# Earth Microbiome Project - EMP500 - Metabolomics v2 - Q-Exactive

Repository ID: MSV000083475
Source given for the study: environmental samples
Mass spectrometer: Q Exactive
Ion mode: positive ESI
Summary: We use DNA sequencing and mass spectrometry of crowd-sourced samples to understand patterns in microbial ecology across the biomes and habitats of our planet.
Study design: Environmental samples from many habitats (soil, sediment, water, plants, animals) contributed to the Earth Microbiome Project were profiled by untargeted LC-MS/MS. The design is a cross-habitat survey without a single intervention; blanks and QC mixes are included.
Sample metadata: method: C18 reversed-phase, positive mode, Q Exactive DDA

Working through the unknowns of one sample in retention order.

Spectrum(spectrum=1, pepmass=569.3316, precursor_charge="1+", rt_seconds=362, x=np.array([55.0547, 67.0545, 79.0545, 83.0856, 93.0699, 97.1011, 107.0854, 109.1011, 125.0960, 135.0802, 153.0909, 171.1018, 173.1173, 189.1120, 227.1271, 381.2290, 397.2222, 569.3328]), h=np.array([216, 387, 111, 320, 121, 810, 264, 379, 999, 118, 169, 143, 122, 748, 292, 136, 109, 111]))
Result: Candidate ion formulas, none certain: C30H49O10+ (score 0.90, explains 96%). If C30H49O10+: fragments: 397.2222 C21H33O7+, 227.1271 C12H19O4+, 189.1120 C9H17O4+, 173.1173 C9H17O3+, 171.1018 C9H15O3+, 153.0909 C9H13O2+, 135.0802 C9H11O+, 125.0960 C8H13O+, 109.1011 C8H13+, 107.0854 C8H11+, 97.1011 C7H13+, 93.0699 C7H9+, 83.0856 C6H11+, 79.0545 C6H7+, 67.0545 C5H7+, 55.0547 C4H7+.

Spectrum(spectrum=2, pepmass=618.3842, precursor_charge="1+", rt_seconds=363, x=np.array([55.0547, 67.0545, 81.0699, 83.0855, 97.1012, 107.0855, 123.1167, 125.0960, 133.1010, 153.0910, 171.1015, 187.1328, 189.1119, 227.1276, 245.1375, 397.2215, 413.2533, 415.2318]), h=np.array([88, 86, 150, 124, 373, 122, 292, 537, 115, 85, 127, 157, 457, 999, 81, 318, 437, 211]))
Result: Best ion formula, uncertain: C31H56NO11+.
Peaks:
- 415.2318: C21H35O8+
- 413.2533: C22H37O7+
- 397.2215: C21H33O7+
- 245.1375: C12H21O5+
- 227.1276: C12H19O4+
- 189.1119: C9H17O4+
- 187.1328: C10H19O3+
- 171.1015: C9H15O3+
- 153.0910: C9H13O2+
- 133.1010: C10H13+
- 125.0960: C8H13O+
- 123.1167: C9H15+
- 107.0855: C8H11+
- 97.1012: C7H13+
- 83.0855: C6H11+
- 81.0699: C6H9+
- 67.0545: C5H7+
- 55.0547: C4H7+

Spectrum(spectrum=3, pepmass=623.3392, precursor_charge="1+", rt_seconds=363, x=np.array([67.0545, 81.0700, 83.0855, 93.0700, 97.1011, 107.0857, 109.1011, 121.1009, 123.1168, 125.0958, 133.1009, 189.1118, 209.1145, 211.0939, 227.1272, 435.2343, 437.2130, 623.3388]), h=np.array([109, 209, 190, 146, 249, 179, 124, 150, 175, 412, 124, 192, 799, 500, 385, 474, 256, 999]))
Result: Likely formula C31H52O11 ([M+Na]+, ion C31H52NaO11+).
Peaks:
- 623.3388: precursor
- 437.2130: C21H34NaO8+ loss of C10H18O3
- 435.2343: C22H36NaO7+ loss of C9H16O4
- 227.1272: C12H19O4+
- 211.0939: C9H16NaO4+
- 209.1145: C10H18NaO3+
- 189.1118: C9H17O4+
- 133.1009: C10H13+
- 125.0958: C8H13O+
- 123.1168: C9H15+
- 109.1011: C8H13+
- 107.0857: C8H11+
- 97.1011: C7H13+
- 93.0700: C7H9+
- 83.0855: C6H11+
- 81.0700: C6H9+
- 67.0545: C5H7+

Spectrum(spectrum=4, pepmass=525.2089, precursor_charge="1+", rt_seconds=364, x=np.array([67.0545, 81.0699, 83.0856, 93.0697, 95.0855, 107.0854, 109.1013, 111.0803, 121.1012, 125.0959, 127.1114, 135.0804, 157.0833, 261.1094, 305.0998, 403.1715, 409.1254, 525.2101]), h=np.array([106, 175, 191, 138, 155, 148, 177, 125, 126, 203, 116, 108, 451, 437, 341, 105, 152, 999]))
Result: Likely formula C27H34O9 ([M+Na]+, ion C27H34NaO9+).
Peaks:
- 525.2101: precursor
- 409.1254: C21H22NaO7+ loss of C6H12O2
- 403.1715: C20H28NaO7+ loss of C7H6O2
- 305.0998: C14H18NaO6+
- 261.1094: C13H18NaO4+
- 157.0833: C6H14NaO3+
- 135.0804: C9H11O+
- 127.1114: C8H15O+
- 125.0959: C8H13O+
- 111.0803: C7H11O+
- 109.1013: C8H13+
- 107.0854: C8H11+
- 95.0855: C7H11+
- 93.0697: C7H9+
- 83.0856: C6H11+
- 81.0699: C6H9+
- 67.0545: C5H7+

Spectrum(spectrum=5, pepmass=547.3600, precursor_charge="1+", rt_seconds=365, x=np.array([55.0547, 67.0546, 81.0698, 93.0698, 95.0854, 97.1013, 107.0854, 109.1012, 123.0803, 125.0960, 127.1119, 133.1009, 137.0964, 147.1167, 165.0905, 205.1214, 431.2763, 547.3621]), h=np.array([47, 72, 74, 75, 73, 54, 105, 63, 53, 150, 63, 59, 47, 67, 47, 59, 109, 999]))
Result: Best ion formula, uncertain: C30H52NaO7+. This scan alone may not settle the call.
Peaks:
- 547.3621: precursor
- 431.2763: C24H40NaO5+ loss of C6H12O2
- 205.1214: C13H17O2+
- 165.0905: C10H13O2+
- 147.1167: C11H15+
- 137.0964: C9H13O+
- 133.1009: C10H13+
- 127.1119: C8H15O+
- 125.0960: C8H13O+
- 123.0803: C8H11O+
- 109.1012: C8H13+
- 107.0854: C8H11+
- 97.1013: C7H13+
- 95.0854: C7H11+
- 93.0698: C7H9+
- 81.0698: C6H9+
- 67.0546: C5H7+
- 55.0547: C4H7+

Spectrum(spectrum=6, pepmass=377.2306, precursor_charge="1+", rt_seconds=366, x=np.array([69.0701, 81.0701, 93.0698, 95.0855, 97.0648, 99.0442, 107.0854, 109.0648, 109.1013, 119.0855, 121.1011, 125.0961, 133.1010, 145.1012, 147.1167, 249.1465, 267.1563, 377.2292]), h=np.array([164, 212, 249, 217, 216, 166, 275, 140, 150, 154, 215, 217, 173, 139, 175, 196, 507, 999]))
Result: Small ions: 147.1167 C11H15+, 145.1012 C11H13+, 133.1010 C10H13+, 125.0961 C8H13O+, 119.0855 C9H11+, 109.1013 C8H13+, 109.0648 C7H9O+, 107.0854 C8H11+, 99.0442 C5H7O2+, 97.0648 C6H9O+, 95.0855 C7H11+, 93.0698 C7H9+, 81.0701 C6H9+, 69.0701 C5H9+.

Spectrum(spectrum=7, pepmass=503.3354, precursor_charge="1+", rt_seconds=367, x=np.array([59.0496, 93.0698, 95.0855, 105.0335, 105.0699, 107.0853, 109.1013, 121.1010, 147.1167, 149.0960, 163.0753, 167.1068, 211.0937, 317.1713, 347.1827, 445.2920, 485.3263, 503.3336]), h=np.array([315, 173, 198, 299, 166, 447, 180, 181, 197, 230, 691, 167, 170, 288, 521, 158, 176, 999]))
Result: Best ion formula, uncertain: C30H47O6+. Another ion of the same compound would help confirm this.
Peaks:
- 503.3336: precursor
- 485.3263: C30H45O5+ loss of H2O
- 167.1068: C10H15O2+
- 163.0753: C10H11O2+
- 149.0960: C10H13O+
- 147.1167: C11H15+
- 109.1013: C8H13+
- 107.0853: C8H11+
- 105.0699: C8H9+
- 105.0335: C7H5O+
- 95.0855: C7H11+
- 93.0698: C7H9+
- 59.0496: C3H7O+

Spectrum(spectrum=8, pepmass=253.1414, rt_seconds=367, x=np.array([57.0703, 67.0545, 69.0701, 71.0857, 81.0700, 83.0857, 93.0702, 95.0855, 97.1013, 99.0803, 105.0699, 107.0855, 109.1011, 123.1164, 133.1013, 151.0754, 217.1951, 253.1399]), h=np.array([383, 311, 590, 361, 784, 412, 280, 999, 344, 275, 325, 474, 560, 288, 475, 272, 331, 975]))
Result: Likely formula C12H22O4 ([M+Na]+, ion C12H22NaO4+).
Peaks:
- 253.1399: precursor
- 151.0754: C9H11O2+ loss of C3H11NaO2
- 133.1013: C10H13+ loss of C2H9NaO4
- 123.1164: C9H15+ loss of C3H7NaO4
- 109.1011: C8H13+ loss of C4H9NaO4
- 107.0855: C8H11+ loss of C4H11NaO4
- 105.0699: C8H9+ loss of C4H13NaO4
- 99.0803: C6H11O+ loss of C6H11NaO3
- 97.1013: C7H13+ loss of C5H9NaO4
- 95.0855: C7H11+ loss of C5H11NaO4
- 93.0702: C7H9+ loss of C5H13NaO4
- 83.0857: C6H11+ loss of C6H11NaO4
- 81.0700: C6H9+ loss of C6H13NaO4
- 71.0857: C5H11+ loss of C7H11NaO4
- 69.0701: C5H9+ loss of C7H13NaO4
- 67.0545: C5H7+ loss of C7H15NaO4
- 57.0703: C4H9+ loss of C8H13NaO4

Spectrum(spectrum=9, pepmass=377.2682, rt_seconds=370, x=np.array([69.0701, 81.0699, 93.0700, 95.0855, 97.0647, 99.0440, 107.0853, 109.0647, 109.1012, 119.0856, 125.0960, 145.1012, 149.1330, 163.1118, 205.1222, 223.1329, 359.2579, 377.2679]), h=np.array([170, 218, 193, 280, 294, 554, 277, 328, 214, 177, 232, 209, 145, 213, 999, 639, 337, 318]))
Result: Ion formula C23H37O4+; adduct and structure open. This scan alone may not settle the call.
Peaks:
- 377.2679: precursor
- 359.2579: C23H35O3+ loss of H2O
- 223.1329: C13H19O3+ loss of C10H18O
- 205.1222: C13H17O2+ loss of C10H20O2
- 163.1118: C11H15O+
- 149.1330: C11H17+
- 145.1012: C11H13+
- 125.0960: C8H13O+
- 119.0856: C9H11+
- 109.1012: C8H13+
- 109.0647: C7H9O+
- 107.0853: C8H11+
- 99.0440: C5H7O2+
- 97.0647: C6H9O+
- 95.0855: C7H11+
- 93.0700: C7H9+
- 81.0699: C6H9+
- 69.0701: C5H9+

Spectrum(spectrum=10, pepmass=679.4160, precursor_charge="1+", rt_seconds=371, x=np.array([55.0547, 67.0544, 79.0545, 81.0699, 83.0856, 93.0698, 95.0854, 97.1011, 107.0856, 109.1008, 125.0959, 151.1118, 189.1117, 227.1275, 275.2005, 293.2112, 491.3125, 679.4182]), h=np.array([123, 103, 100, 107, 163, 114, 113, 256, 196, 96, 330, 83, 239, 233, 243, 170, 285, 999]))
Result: Small ions: 151.1118 C10H15O+, 125.0959 C8H13O+, 109.1008 C8H13+, 107.0856 C8H11+, 97.1011 C7H13+, 95.0854 C7H11+, 93.0698 C7H9+, 83.0856 C6H11+, 81.0699 C6H9+, 79.0545 C6H7+, 67.0544 C5H7+, 55.0547 C4H7+. Candidate ion formulas, none certain: C36H59N2O10+ (score 0.38, explains 100%).

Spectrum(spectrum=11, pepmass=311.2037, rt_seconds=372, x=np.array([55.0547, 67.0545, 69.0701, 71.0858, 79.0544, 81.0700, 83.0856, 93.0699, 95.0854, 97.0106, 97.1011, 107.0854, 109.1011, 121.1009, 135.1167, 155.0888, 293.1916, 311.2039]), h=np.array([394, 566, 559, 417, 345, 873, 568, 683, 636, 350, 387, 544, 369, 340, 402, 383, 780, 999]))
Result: Best ion formula, uncertain: C18H31O2S+.
Peaks:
- 311.2039: precursor
- 155.0888: C9H15S+ loss of C9H16O2
- 135.1167: C10H15+ loss of C8H16O2S
- 109.1011: C8H13+
- 107.0854: C8H11+
- 97.1011: C7H13+
- 97.0106: C5H5S+
- 95.0854: C7H11+
- 93.0699: C7H9+
- 83.0856: C6H11+
- 81.0700: C6H9+
- 79.0544: C6H7+
- 71.0858: C5H11+
- 69.0701: C5H9+
- 67.0545: C5H7+
- 55.0547: C4H7+

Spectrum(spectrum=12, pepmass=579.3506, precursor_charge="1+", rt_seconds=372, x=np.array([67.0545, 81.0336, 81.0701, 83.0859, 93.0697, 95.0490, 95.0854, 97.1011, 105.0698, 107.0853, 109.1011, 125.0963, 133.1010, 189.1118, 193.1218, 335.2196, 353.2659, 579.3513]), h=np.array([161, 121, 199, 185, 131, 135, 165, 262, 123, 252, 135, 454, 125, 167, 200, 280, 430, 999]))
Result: Best ion formula, uncertain: C30H52NaO9+. Another ion of the same compound would help confirm this.
Peaks:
- 579.3513: precursor
- 353.2659: C19H38NaO4+
- 335.2196: C18H32NaO4+
- 193.1218: C12H17O2+
- 189.1118: C9H17O4+
- 133.1010: C10H13+
- 125.0963: C8H13O+
- 109.1011: C8H13+
- 107.0853: C8H11+
- 105.0698: C8H9+
- 97.1011: C7H13+
- 95.0854: C7H11+
- 95.0490: C6H7O+
- 93.0697: C7H9+
- 83.0859: C6H11+
- 81.0701: C6H9+
- 81.0336: C5H5O+
- 67.0545: C5H7+

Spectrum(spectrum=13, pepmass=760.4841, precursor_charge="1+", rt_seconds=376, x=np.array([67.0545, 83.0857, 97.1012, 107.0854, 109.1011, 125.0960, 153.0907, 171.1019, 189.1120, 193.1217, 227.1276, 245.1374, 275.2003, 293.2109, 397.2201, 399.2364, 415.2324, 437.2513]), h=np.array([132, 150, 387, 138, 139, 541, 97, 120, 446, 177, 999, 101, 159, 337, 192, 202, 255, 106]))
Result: Likely formula C39H66O13 ([M+NH4]+, ion C39H70NO13+).
Peaks:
- 415.2324: C21H35O8+
- 399.2364: C21H35O7+
- 293.2109: C18H29O3+
- 275.2003: C18H27O2+
- 245.1374: C12H21O5+
- 227.1276: C12H19O4+
- 193.1217: C12H17O2+
- 189.1120: C9H17O4+
- 171.1019: C9H15O3+
- 153.0907: C9H13O2+
- 125.0960: C8H13O+
- 109.1011: C8H13+
- 107.0854: C8H11+
- 97.1012: C7H13+
- 83.0857: C6H11+
- 67.0545: C5H7+

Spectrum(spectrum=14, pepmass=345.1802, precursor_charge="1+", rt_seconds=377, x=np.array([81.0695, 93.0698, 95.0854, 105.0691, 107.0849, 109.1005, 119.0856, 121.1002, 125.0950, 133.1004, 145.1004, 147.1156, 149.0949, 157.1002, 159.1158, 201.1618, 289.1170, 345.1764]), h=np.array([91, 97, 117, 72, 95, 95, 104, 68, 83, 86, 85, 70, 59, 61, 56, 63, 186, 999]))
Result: Precursor loses C4H8 to 289.1170. Small ions: 119.0856 C9H11+, 95.0854 C7H11+, 93.0698 C7H9+, 81.0695 C6H9+.

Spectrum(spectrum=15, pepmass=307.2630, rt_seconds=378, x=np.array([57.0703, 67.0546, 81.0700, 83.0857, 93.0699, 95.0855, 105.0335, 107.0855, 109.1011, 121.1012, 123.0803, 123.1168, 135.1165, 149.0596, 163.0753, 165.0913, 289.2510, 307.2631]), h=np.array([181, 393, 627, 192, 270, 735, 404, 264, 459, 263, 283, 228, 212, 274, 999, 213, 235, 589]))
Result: Ion formula C20H35O2+; adduct and structure open.
Peaks:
- 307.2631: precursor
- 165.0913: C10H13O2+ loss of C10H22
- 135.1165: C10H15+ loss of C10H20O2
- 123.1168: C9H15+ loss of C11H20O2
- 123.0803: C8H11O+ loss of C12H24O
- 109.1011: C8H13+ loss of C12H22O2
- 107.0855: C8H11+
- 105.0335: C7H5O+
- 95.0855: C7H11+
- 93.0699: C7H9+
- 83.0857: C6H11+
- 81.0700: C6H9+
- 67.0546: C5H7+
- 57.0703: C4H9+

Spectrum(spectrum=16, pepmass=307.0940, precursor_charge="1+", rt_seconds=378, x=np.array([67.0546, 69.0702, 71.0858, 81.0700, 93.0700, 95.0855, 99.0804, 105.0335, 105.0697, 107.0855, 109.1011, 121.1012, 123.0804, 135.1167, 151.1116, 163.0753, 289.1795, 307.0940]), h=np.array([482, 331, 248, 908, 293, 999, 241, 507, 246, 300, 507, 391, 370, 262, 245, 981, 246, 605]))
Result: Likely formula C17H16O4 ([M+Na]+, ion C17H16NaO4+).
Ranked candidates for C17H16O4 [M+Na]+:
- CC(COC(=O)c1ccccc1)OC(=O)c1ccccc1 (47%)
- 3-benzoyloxypropyl benzoate, O=C(OCCCOC(=O)c1ccccc1)c1ccccc1 (14%)
- other (39%)
Peaks:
- 307.0940: precursor
- 163.0753: C10H11O2+ loss of C7H5NaO2
- 123.0804: C8H11O+ loss of C9H5NaO3
- 107.0855: C8H11+
- 105.0697: C8H9+
- 105.0335: C7H5O+
- 99.0804: C6H11O+
- 95.0855: C7H11+
- 93.0700: C7H9+
- 81.0700: C6H9+
- 71.0858: C5H11+
- 69.0702: C5H9+
- 67.0546: C5H7+

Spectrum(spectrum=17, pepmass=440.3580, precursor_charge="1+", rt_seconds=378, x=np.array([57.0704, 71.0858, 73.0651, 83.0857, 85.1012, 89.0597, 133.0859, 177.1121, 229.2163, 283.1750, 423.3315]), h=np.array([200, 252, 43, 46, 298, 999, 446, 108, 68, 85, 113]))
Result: [M+NH4]+ of C22H46O7; a weak lead is CCCCCCCCCCOCCOCCOCCOCCOCCOCCO or something close to it. Class: Organooxygen compounds.
Ranked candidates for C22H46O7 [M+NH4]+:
- CCCCCCCCCCOCCOCCOCCOCCOCCOCCO (64%)
- CC(C)CCCCCCCOCCOCCOCCOCCOCCOCCO (6%)
- other (30%)
Peaks:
- 423.3315: C22H47O7+ loss of NH3
- 283.1750: C12H27O7+ loss of C10H23N
- 229.2163: C14H29O2+
- 177.1121: C8H17O4+
- 133.0859: C6H13O3+
- 89.0597: C4H9O2+
- 85.1012: C6H13+
- 83.0857: C6H11+
- 73.0651: C4H9O+
- 71.0858: C5H11+
- 57.0704: C4H9+

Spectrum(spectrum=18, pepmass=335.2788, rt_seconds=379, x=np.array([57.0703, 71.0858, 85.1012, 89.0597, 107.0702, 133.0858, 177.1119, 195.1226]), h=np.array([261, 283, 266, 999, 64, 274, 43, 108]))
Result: [M+H]+ of C18H38O5; a weak lead is 2-[2-[2-(2-decoxyethoxy)ethoxy]ethoxy]ethanol, CCCCCCCCCCOCCOCCOCCOCCO or something close to it. Class: Organooxygen compounds.
Ranked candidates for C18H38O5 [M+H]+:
- 2-[2-[2-(2-decoxyethoxy)ethoxy]ethoxy]ethanol, CCCCCCCCCCOCCOCCOCCOCCO (70%)
- other (30%)
Peaks:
- 195.1226: C8H19O5+ loss of C10H20
- 107.0702: C4H11O3+
- 85.1012: C6H13+
- 71.0858: C5H11+
- 57.0703: C4H9+

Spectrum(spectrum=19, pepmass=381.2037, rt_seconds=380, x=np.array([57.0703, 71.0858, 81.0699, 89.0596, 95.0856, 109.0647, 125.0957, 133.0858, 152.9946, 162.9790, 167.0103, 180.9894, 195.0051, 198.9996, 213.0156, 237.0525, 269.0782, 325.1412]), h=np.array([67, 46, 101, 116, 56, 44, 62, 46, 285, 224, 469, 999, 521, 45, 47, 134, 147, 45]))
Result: Best ion formula, uncertain: C17H34O7P+.
Peaks:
- 325.1412: C13H26O7P+ loss of C4H8
- 269.0782: C9H18O7P+ loss of C8H16
- 237.0525: C8H14O6P+ loss of C9H20O
- 213.0156: C5H10O7P+ loss of C12H24
- 198.9996: C4H8O7P+ loss of C13H26
- 195.0051: C5H8O6P+ loss of C12H26O
- 180.9894: C4H6O6P+
- 167.0103: C4H8O5P+
- 162.9790: C4H4O5P+
- 152.9946: C3H6O5P+
- 133.0858: C6H13O3+
- 125.0957: C8H13O+
- 109.0647: C7H9O+
- 95.0856: C7H11+
- 89.0596: C4H9O2+
- 81.0699: C6H9+
- 71.0858: C5H11+
- 57.0703: C4H9+

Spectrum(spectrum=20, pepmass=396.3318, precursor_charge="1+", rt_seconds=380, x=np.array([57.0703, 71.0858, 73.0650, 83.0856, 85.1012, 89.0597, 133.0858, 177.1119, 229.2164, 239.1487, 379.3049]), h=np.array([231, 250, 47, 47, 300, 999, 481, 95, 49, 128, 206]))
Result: [M+NH4]+ of C20H42O6; a weak lead is 2-[2-[2-[2-(2-decoxyethoxy)ethoxy]ethoxy]ethoxy]ethanol, CCCCCCCCCCOCCOCCOCCOCCOCCO or something close to it. Class: Organooxygen compounds.
Ranked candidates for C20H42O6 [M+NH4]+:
- 2-[2-[2-[2-(2-decoxyethoxy)ethoxy]ethoxy]ethoxy]ethanol, CCCCCCCCCCOCCOCCOCCOCCOCCO (53%)
- CCCCC(C)CCCCOCCOCCOCCOCCOCCO (6%)
- CCCCCCC(C)CCOCCOCCOCCOCCOCCO (5%)
- CC(C)CCCCCCCOCCOCCOCCOCCOCCO (4%)
- CCCCCC(C)CCCOCCOCCOCCOCCOCCO (4%)
- other (28%)
Peaks:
- 379.3049: C20H43O6+ loss of NH3
- 239.1487: C10H23O6+ loss of C10H23N
- 177.1119: C8H17O4+
- 133.0858: C6H13O3+
- 89.0597: C4H9O2+
- 85.1012: C6H13+
- 83.0856: C6H11+
- 73.0650: C4H9O+
- 71.0858: C5H11+
- 57.0703: C4H9+

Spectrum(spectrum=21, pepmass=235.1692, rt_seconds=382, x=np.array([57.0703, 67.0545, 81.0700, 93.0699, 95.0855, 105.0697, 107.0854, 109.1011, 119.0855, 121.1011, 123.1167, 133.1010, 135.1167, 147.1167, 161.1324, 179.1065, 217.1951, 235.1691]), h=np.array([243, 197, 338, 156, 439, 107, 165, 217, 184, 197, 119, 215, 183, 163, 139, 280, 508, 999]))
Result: Likely formula C15H22O2 ([M+H]+, ion C15H23O2+).
Ranked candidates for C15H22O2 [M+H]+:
- 3,5-Ditert-butyl-4-hydroxybenzaldehyde, CC(C)(C)c1cc(C=O)cc(C(C)(C)C)c1O (22%)
- 3,5-Di-tert-butylsalicylaldehyde, CC(C)(C)c1cc(C=O)c(O)c(C(C)(C)C)c1 (13%)
- 3,5-Di-tert-butylbenzoic acid, CC(C)(C)c1cc(C(=O)O)cc(C(C)(C)C)c1 (4%)
- other (61%)
Peaks:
- 235.1691: precursor
- 179.1065: C11H15O2+ loss of C4H8
- 161.1324: C12H17+ loss of C3H6O2
- 147.1167: C11H15+ loss of C4H8O2
- 135.1167: C10H15+ loss of C5H8O2
- 133.1010: C10H13+ loss of C5H10O2
- 123.1167: C9H15+ loss of C6H8O2
- 119.0855: C9H11+ loss of C6H12O2
- 109.1011: C8H13+ loss of C7H10O2
- 107.0854: C8H11+ loss of C7H12O2
- 105.0697: C8H9+ loss of C7H14O2
- 95.0855: C7H11+ loss of C8H12O2
- 93.0699: C7H9+ loss of C8H14O2
- 81.0700: C6H9+ loss of C9H14O2
- 67.0545: C5H7+ loss of C10H16O2
- 57.0703: C4H9+ loss of C11H14O2

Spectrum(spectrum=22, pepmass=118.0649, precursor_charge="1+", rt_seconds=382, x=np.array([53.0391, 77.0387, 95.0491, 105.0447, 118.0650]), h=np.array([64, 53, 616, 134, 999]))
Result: Best ion formula, uncertain: C8H8N+.

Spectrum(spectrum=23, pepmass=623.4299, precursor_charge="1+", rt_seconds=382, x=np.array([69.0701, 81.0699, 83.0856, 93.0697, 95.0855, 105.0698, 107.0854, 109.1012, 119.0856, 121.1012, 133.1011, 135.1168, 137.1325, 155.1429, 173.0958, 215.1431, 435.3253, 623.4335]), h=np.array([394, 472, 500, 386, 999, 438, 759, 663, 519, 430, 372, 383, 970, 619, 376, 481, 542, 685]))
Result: Best ion formula, uncertain: C39H59O6+.
Peaks:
- 623.4335: precursor
- 435.3253: C30H43O2+ loss of C9H16O4
- 215.1431: C15H19O+
- 173.0958: C12H13O+
- 155.1429: C10H19O+
- 137.1325: C10H17+
- 135.1168: C10H15+
- 133.1011: C10H13+
- 119.0856: C9H11+
- 109.1012: C8H13+
- 107.0854: C8H11+
- 105.0698: C8H9+
- 95.0855: C7H11+
- 93.0697: C7H9+
- 83.0856: C6H11+
- 81.0699: C6H9+
- 69.0701: C5H9+

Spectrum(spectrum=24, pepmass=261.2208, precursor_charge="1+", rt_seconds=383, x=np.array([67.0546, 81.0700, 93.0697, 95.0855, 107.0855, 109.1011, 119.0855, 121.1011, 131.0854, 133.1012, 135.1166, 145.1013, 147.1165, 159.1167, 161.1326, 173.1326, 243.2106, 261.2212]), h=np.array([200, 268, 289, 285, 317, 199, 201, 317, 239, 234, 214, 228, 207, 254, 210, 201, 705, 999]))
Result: A weak lead: FA 18:3, C18H30O2, [M+H-H2O]+.
Peaks:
- 261.2212: precursor
- 243.2106: C18H27+ loss of H2O
- 173.1326: C13H17+ loss of C5H12O
- 161.1326: C12H17+ loss of C6H12O
- 159.1167: C12H15+ loss of C6H14O
- 147.1165: C11H15+ loss of C7H14O
- 145.1013: C11H13+ loss of C7H16O
- 135.1166: C10H15+ loss of C8H14O
- 133.1012: C10H13+ loss of C8H16O
- 131.0854: C10H11+ loss of C8H18O
- 119.0855: C9H11+ loss of C9H18O
- 109.1011: C8H13+ loss of C10H16O
- 107.0855: C8H11+ loss of C10H18O
- 95.0855: C7H11+ loss of C11H18O
- 93.0697: C7H9+ loss of C11H20O
- 81.0700: C6H9+ loss of C12H20O
- 67.0546: C5H7+ loss of C13H22O

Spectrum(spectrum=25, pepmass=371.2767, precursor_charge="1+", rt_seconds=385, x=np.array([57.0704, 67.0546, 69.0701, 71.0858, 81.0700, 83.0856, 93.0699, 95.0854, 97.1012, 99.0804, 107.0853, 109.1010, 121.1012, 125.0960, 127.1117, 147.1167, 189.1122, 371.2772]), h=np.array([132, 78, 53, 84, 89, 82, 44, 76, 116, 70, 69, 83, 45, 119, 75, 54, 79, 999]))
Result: Best ion formula, uncertain: C21H39O5+.
Peaks:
- 371.2772: precursor
- 189.1122: C9H17O4+ loss of C12H22O
- 147.1167: C11H15+
- 127.1117: C8H15O+
- 125.0960: C8H13O+
- 109.1010: C8H13+
- 107.0853: C8H11+
- 99.0804: C6H11O+
- 97.1012: C7H13+
- 95.0854: C7H11+
- 93.0699: C7H9+
- 83.0856: C6H11+
- 81.0700: C6H9+
- 71.0858: C5H11+
- 69.0701: C5H9+
- 67.0546: C5H7+
- 57.0704: C4H9+
